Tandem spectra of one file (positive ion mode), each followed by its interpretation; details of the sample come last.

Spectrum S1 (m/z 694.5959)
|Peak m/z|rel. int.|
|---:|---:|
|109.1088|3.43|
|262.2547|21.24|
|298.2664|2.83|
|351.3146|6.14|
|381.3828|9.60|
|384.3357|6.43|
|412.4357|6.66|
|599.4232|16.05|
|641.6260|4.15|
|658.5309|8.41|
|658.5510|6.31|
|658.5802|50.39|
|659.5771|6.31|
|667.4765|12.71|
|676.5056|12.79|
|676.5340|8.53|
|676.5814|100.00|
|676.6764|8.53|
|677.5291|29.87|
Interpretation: Tentative composition C42H80NO6+. It comes off at 10.2 min.

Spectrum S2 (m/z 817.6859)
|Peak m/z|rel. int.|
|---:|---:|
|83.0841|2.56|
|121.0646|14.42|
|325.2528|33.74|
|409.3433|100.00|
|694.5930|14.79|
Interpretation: The ion is C58H89O2+. A better scan would help confirm this. It comes off at 10.2 min.

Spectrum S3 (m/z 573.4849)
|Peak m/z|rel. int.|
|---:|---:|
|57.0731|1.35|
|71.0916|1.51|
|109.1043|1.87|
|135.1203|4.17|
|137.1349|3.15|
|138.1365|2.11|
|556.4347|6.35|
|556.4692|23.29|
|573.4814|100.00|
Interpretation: The ion is C35H66NaO4+. Another ion of the same compound would help confirm this. It comes off at 10.2 min.

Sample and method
Source given for the study: unidentified soil organisms
Instrument: TripleTOF 5600
Study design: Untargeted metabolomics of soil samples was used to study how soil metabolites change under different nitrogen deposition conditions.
Method: positive mode, TripleTOF 5600
Material: soil
Project: Nitrogen deposition soil samples
MassIVE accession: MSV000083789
